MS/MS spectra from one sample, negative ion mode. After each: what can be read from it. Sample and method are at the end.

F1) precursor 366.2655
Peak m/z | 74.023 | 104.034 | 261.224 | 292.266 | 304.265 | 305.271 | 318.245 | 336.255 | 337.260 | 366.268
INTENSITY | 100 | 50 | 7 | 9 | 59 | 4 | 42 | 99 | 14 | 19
assignment | C2H4NO2- | C3H6NO3- | - | - | C20H34NO- (CH2O3 lost) | - | - | - | - | -
Which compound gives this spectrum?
A weak lead: FA 18:2 amide of serine, C21H37NO4, [M-H]-. Confidence 0.60. tR 788 s. CE 30.

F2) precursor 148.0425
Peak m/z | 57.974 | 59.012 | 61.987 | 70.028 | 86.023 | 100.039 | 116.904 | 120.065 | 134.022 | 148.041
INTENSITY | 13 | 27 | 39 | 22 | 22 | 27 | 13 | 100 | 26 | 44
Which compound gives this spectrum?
Mass differences fit CH4S to 100.039. Small ions: 86.023 C3H4NO2-, 70.028 C3H4NO-, 59.012 C2H3O2-. tR 789 s. CE 30.

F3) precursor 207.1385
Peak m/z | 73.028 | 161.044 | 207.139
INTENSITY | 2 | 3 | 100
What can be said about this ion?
Composition C13H19O2-; not identified further. This scan alone may not settle the call. tR 789 s. CE 30.

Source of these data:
Organism: Mus musculus
Mass spectrometer: Thermo Q Exactive Orbitrap
Study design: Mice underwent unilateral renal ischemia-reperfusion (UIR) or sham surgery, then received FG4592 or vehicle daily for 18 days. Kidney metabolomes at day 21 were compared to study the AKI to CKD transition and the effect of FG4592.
Material: kidney
Treatment: sham surgery
Time: day 21 after surgery
Strain: C57BL/6
Method: negative mode
Dataset: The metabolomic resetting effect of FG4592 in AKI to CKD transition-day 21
